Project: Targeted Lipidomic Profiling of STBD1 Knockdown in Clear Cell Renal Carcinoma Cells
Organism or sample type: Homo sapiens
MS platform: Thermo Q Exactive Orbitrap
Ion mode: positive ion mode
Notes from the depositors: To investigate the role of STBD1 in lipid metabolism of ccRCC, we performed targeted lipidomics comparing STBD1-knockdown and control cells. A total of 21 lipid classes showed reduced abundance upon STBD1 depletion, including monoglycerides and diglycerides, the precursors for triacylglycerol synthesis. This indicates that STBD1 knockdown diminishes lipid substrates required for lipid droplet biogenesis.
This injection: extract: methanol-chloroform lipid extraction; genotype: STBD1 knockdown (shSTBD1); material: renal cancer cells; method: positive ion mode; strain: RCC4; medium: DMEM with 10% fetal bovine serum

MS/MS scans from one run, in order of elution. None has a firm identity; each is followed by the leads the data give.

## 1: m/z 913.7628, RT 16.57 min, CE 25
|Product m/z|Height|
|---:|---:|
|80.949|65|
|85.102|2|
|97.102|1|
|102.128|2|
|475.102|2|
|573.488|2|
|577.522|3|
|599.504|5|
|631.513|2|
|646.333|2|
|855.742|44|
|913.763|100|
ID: Best ion formula, uncertain: C59H102NaO5+. Another ion of the same compound would help confirm this. Some main peaks are unassigned, so the spectrum may be mixed.

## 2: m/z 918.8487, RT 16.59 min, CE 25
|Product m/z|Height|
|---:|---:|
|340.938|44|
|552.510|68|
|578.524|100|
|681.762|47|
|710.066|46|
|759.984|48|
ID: Best ion formula, uncertain: C58H112NO6+.

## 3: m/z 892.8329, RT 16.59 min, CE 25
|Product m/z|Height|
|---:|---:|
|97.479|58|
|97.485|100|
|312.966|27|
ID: Best ion formula, uncertain: C56H110NO6+. This scan alone may not settle the call. Some main peaks are unassigned, so the spectrum may be mixed.

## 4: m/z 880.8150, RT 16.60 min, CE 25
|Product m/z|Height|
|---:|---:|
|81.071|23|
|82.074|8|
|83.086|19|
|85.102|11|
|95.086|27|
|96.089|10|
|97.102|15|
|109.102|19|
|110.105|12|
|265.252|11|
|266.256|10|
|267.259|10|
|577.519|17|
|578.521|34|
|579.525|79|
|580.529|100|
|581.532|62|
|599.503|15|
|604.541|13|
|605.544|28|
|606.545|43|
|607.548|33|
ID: By mass alone: 109.102 C8H13+, 97.102 C7H13+, 95.086 C7H11+, 85.102 C6H13+, 83.086 C6H11+, 81.071 C6H9+. No formula scored well. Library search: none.

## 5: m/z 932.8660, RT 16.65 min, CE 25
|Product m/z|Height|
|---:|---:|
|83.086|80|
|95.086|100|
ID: Best ion formula, uncertain: C59H114NO6+.
Fragment ions: 95.086: C7H11+; 83.086: C6H11+

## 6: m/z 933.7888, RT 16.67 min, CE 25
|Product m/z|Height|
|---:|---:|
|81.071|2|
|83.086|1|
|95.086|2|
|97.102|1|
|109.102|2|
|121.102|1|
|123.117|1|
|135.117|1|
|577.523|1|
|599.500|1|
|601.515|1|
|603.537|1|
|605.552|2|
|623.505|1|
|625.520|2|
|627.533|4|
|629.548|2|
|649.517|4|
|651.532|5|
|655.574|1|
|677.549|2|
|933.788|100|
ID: Composition C59H106NaO6+; not identified further. Likely class: Glycerolipids. (p = 0.94).
Fragment ions: 933.788: C59H106NaO6+ (precursor); 627.533: C39H72NaO4+; 577.523: C37H69O4+; 135.117: C10H15+; 123.117: C9H15+; 121.102: C9H13+; 109.102: C8H13+; 97.102: C7H13+; 95.086: C7H11+; 83.086: C6H11+; 81.071: C6H9+

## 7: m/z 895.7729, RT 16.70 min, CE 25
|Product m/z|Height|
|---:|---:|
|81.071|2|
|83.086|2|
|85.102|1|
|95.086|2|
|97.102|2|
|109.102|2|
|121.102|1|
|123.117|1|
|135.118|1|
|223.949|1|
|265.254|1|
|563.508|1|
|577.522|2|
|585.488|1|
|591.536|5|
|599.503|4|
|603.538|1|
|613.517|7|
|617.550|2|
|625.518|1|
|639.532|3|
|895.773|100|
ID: Composition C56H104NaO6+; not identified further. (p = 0.98).
Fragment ions: 895.773: C56H104NaO6+ (precursor); 625.518: C39H70NaO4+; 617.550: C38H74NaO4+; 603.538: C39H71O4+; 599.503: C37H68NaO4+; 585.488: C36H66NaO4+; 563.508: C36H67O4+; 265.254: C18H33O+; 135.118: C10H15+; 123.117: C9H15+; 121.102: C9H13+; 109.102: C8H13+; 97.102: C7H13+; 95.086: C7H11+; 85.102: C6H13+; 83.086: C6H11+; 81.071: C6H9+

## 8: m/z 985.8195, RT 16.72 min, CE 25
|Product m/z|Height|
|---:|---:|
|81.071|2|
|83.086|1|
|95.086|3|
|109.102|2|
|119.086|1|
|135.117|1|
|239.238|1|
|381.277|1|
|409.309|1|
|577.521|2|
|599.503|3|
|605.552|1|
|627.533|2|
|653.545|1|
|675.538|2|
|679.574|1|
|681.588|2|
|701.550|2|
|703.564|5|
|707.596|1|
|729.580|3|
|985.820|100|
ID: Best ion formula, uncertain: C63H110NaO6+. This scan alone may not settle the call. (p = 0.73).
Fragment ions: 985.820: C63H110NaO6+ (precursor); 729.580: C47H78NaO4+; 707.596: C45H80NaO4+; 701.550: C45H74NaO4+; 627.533: C39H72NaO4+; 599.503: C37H68NaO4+; 409.309: C26H42NaO2+; 381.277: C24H38NaO2+; 239.238: C16H31O+; 135.117: C10H15+; 119.086: C9H11+; 109.102: C8H13+; 95.086: C7H11+; 83.086: C6H11+; 81.071: C6H9+

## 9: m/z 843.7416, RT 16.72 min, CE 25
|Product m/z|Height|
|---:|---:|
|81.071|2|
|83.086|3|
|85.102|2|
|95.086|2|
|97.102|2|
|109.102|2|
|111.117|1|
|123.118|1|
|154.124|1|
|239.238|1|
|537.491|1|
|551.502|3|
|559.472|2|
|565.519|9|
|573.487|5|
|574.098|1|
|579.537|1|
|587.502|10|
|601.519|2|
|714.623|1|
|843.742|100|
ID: Composition C52H100NaO6+; not identified further. (p = 0.99).
Fragment ions: 843.742: C52H100NaO6+ (precursor); 601.519: C37H70NaO4+; 573.487: C35H66NaO4+; 565.519: C34H70NaO4+; 559.472: C34H64NaO4+; 537.491: C34H65O4+; 239.238: C16H31O+; 123.118: C9H15+; 111.117: C8H15+; 109.102: C8H13+; 97.102: C7H13+; 95.086: C7H11+; 85.102: C6H13+; 83.086: C6H11+; 81.071: C6H9+

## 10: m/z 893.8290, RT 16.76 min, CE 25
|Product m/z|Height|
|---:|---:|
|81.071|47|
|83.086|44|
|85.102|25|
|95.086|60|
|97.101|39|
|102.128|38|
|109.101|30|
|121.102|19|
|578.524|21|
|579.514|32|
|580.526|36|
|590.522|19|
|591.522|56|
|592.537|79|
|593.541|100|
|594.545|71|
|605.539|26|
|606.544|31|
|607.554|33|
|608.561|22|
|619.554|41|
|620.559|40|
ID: Composition C55H109N2O6+; not identified further. Another ion of the same compound would help confirm this.

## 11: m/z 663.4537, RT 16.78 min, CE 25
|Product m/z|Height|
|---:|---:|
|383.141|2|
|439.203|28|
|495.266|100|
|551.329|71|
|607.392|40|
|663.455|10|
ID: [M+H]+ of C42H63O4P, probably Tris(2,4-di-tert-butylphenyl)phosphate, CC(C)(C)c1ccc(OP(=O)(Oc2ccc(C(C)(C)C)cc2C(C)(C)C)Oc2ccc(C(C)(C)C)cc2C(C)(C)C)c(C(C)(C)C)c1.

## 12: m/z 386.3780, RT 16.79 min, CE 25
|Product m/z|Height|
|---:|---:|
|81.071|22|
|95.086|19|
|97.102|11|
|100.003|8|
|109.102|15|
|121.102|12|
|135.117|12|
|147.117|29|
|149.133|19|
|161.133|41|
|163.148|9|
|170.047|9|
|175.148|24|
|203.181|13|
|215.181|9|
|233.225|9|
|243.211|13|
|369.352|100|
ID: Composition C27H48N+; not identified further. (p = 1.00).
Fragment ions: 215.181: C16H23+ (loss of C11H25N); 203.181: C15H23+ (loss of C12H25N); 175.148: C13H19+; 163.148: C12H19+; 161.133: C12H17+; 149.133: C11H17+; 147.117: C11H15+; 135.117: C10H15+; 121.102: C9H13+; 109.102: C8H13+; 97.102: C7H13+; 95.086: C7H11+; 81.071: C6H9+

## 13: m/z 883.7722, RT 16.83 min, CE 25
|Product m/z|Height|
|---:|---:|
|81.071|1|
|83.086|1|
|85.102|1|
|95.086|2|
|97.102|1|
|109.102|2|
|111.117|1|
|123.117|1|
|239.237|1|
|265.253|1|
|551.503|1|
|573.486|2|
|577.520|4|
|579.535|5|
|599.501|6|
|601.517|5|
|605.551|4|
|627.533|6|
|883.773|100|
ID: Composition C55H104NaO6+; not identified further. (p = 0.98).
Fragment ions: 883.773: C55H104NaO6+ (precursor); 605.551: C37H74NaO4+; 579.535: C35H72NaO4+; 577.520: C35H70NaO4+; 551.503: C33H68NaO4+; 265.253: C18H33O+; 239.237: C16H31O+; 123.117: C9H15+; 111.117: C8H15+; 109.102: C8H13+; 97.102: C7H13+; 95.086: C7H11+; 85.102: C6H13+; 83.086: C6H11+; 81.071: C6H9+

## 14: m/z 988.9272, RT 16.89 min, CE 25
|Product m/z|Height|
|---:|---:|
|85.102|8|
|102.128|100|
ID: Best ion formula, uncertain: C63H122NO6+. (p = 0.89).
Fragment ions: 85.102: C6H13+

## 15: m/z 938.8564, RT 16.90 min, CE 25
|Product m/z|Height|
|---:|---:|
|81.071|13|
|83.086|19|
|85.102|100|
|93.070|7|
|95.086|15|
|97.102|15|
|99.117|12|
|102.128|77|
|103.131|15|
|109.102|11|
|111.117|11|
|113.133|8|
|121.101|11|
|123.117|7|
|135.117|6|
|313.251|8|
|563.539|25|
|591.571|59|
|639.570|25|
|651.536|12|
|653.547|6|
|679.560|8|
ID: Best ion formula, uncertain: C61H112NO5+. (p = 0.89).
Fragment ions: 135.117: C10H15+; 123.117: C9H15+; 121.101: C9H13+; 113.133: C8H17+; 111.117: C8H15+; 109.102: C8H13+; 99.117: C7H15+; 97.102: C7H13+; 95.086: C7H11+; 93.070: C7H9+; 85.102: C6H13+; 83.086: C6H11+; 81.071: C6H9+

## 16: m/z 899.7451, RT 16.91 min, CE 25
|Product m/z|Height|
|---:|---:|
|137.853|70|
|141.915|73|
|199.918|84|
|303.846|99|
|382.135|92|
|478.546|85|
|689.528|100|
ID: Composition C55H104KO6+; not identified further. Another ion of the same compound would help confirm this.

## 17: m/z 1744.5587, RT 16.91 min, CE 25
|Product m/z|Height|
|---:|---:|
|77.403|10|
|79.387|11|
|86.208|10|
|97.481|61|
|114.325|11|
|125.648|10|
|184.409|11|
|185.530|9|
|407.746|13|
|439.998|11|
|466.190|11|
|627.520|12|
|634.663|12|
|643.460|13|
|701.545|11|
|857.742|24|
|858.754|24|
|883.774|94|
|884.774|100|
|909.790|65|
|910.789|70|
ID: Composition C110H208NaO12+; not identified further. Another ion of the same compound would help confirm this. Some main peaks are unassigned, so the spectrum may be mixed.

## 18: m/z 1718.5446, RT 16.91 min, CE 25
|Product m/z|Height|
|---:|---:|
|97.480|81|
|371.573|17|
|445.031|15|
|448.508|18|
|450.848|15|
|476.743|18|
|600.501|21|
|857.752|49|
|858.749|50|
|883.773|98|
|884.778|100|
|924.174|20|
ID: Best ion formula, uncertain: C110H205O12+. Another ion of the same compound would help confirm this. Some main peaks are unassigned, so the spectrum may be mixed.

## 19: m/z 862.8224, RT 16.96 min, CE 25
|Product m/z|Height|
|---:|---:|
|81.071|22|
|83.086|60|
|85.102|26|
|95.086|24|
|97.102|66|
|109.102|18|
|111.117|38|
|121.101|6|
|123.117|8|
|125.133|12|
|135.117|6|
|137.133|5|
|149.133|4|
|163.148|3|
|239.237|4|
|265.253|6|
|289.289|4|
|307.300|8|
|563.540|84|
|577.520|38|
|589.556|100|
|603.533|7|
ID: Composition C55H108NO5+; not identified further. Likely class: Glycerolipids. (p = 0.99).
Fragment ions: 577.520: C37H69O4+; 149.133: C11H17+; 137.133: C10H17+; 135.117: C10H15+; 125.133: C9H17+; 123.117: C9H15+; 121.101: C9H13+; 111.117: C8H15+; 109.102: C8H13+; 97.102: C7H13+; 95.086: C7H11+; 85.102: C6H13+; 83.086: C6H11+; 81.071: C6H9+

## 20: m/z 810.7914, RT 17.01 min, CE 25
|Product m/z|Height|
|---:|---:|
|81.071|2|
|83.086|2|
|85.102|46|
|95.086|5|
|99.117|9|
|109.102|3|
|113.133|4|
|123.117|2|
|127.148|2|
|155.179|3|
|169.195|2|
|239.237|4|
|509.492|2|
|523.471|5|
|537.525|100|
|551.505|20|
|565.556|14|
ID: Best ion formula, uncertain: C51H104NO5+.

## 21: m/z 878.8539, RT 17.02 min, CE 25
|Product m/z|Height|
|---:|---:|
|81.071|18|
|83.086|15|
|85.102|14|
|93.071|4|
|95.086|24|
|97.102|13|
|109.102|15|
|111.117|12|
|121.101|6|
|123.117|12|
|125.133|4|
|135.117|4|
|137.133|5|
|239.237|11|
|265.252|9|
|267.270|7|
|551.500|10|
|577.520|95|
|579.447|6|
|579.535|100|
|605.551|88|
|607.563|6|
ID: By mass alone: 123.117 C9H15+, 121.101 C9H13+, 111.117 C8H15+, 109.102 C8H13+, 97.102 C7H13+, 95.086 C7H11+, 85.102 C6H13+, 83.086 C6H11+, 81.071 C6H9+. No formula scored well. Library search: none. The spectrum may be mixed.

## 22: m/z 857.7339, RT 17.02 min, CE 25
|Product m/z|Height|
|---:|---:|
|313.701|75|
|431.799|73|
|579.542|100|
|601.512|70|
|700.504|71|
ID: Best ion formula, uncertain: C53H102KO5+. Another ion of the same compound would help confirm this.
